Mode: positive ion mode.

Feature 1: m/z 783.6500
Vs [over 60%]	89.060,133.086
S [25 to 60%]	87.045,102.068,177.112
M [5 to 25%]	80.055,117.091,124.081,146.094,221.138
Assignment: Small ions: 133.086 C6H13O3+, 117.091 C6H13O2+, 89.060 C4H9O2+, 87.045 C4H7O2+. Commonly read as 133.086 (polyethylene glycol unit), 89.060 (polyethylene glycol unit), though other structures fit. RT 5.1 min.

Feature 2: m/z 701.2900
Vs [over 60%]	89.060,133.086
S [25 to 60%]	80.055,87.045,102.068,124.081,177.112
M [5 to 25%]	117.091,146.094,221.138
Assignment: Small ions: 133.086 C6H13O3+, 117.091 C6H13O2+, 89.060 C4H9O2+, 87.045 C4H7O2+. Commonly read as 133.086 (polyethylene glycol unit), 89.060 (polyethylene glycol unit), though other structures fit. RT 5.1 min.

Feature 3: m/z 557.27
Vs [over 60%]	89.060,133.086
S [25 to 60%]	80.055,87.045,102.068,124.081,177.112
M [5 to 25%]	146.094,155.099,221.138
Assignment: Small ions: 133.086 C6H13O3+, 89.060 C4H9O2+, 87.045 C4H7O2+. Commonly read as 133.086 (polyethylene glycol unit), 89.060 (polyethylene glycol unit), though other structures fit. RT 5.1 min.

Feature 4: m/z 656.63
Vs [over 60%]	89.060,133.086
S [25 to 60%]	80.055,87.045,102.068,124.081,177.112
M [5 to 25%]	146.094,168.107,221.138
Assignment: Small ions: 133.086 C6H13O3+, 89.060 C4H9O2+, 87.045 C4H7O2+. Commonly read as 133.086 (polyethylene glycol unit), 89.060 (polyethylene glycol unit), though other structures fit. RT 5.1 min.

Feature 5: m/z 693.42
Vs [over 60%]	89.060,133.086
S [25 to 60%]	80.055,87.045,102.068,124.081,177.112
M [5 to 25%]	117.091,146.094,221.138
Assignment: Small ions: 133.086 C6H13O3+, 117.091 C6H13O2+, 89.060 C4H9O2+, 87.045 C4H7O2+. Commonly read as 133.086 (polyethylene glycol unit), 89.060 (polyethylene glycol unit), though other structures fit. RT 5.1 min.

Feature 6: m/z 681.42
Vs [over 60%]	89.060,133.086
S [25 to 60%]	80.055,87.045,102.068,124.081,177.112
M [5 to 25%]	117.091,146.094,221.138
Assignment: Small ions: 133.086 C6H13O3+, 117.091 C6H13O2+, 89.060 C4H9O2+, 87.045 C4H7O2+. Commonly read as 133.086 (polyethylene glycol unit), 89.060 (polyethylene glycol unit), though other structures fit. RT 5.1 min.

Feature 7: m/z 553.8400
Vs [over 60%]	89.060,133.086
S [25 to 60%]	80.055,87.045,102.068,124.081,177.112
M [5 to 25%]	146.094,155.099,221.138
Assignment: Small ions: 133.086 C6H13O3+, 89.060 C4H9O2+, 87.045 C4H7O2+. Commonly read as 133.086 (polyethylene glycol unit), 89.060 (polyethylene glycol unit), though other structures fit. RT 5.1 min.

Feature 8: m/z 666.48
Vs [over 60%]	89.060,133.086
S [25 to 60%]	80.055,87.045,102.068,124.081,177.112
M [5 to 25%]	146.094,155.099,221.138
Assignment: Small ions: 133.086 C6H13O3+, 89.060 C4H9O2+, 87.045 C4H7O2+. Commonly read as 133.086 (polyethylene glycol unit), 89.060 (polyethylene glycol unit), though other structures fit. RT 5.1 min.

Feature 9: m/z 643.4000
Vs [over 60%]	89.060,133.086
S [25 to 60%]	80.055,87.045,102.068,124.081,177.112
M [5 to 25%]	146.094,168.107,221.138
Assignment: Small ions: 133.086 C6H13O3+, 89.060 C4H9O2+, 87.045 C4H7O2+. Commonly read as 133.086 (polyethylene glycol unit), 89.060 (polyethylene glycol unit), though other structures fit. RT 5.1 min.

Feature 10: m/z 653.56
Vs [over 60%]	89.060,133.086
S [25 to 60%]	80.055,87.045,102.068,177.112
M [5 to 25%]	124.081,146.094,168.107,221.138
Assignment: Small ions: 133.086 C6H13O3+, 89.060 C4H9O2+, 87.045 C4H7O2+. Commonly read as 133.086 (polyethylene glycol unit), 89.060 (polyethylene glycol unit), though other structures fit. RT 5.1 min.

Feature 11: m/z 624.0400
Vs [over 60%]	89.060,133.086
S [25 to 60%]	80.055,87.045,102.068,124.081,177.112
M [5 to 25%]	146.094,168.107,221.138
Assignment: Small ions: 133.086 C6H13O3+, 89.060 C4H9O2+, 87.045 C4H7O2+. Commonly read as 133.086 (polyethylene glycol unit), 89.060 (polyethylene glycol unit), though other structures fit. RT 5.1 min.

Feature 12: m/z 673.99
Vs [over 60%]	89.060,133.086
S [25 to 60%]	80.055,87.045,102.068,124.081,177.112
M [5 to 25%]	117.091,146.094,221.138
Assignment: Small ions: 133.086 C6H13O3+, 117.091 C6H13O2+, 89.060 C4H9O2+, 87.045 C4H7O2+. Commonly read as 133.086 (polyethylene glycol unit), 89.060 (polyethylene glycol unit), though other structures fit. RT 5.1 min.

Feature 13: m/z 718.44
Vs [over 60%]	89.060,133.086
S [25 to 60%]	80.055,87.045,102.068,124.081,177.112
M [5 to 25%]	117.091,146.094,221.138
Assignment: Small ions: 133.086 C6H13O3+, 117.091 C6H13O2+, 89.060 C4H9O2+, 87.045 C4H7O2+. Commonly read as 133.086 (polyethylene glycol unit), 89.060 (polyethylene glycol unit), though other structures fit. RT 5.1 min.

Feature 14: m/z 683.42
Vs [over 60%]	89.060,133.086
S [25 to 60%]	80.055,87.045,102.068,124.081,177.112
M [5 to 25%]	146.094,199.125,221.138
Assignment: Small ions: 133.086 C6H13O3+, 89.060 C4H9O2+, 87.045 C4H7O2+. Commonly read as 133.086 (polyethylene glycol unit), 89.060 (polyethylene glycol unit), though other structures fit. RT 5.1 min.

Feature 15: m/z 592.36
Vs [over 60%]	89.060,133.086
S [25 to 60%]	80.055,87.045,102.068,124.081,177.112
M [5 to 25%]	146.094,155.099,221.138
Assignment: Small ions: 133.086 C6H13O3+, 89.060 C4H9O2+, 87.045 C4H7O2+. Commonly read as 133.086 (polyethylene glycol unit), 89.060 (polyethylene glycol unit), though other structures fit. RT 5.1 min.

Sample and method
Organism: Homo sapiens
Acquired on: Q Exactive
Study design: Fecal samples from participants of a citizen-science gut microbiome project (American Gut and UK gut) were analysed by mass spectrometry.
Sample: material: feces; method: Q Exactive
Dataset: AMG SeedGrant
Tags: fecal, American gut, uk gut
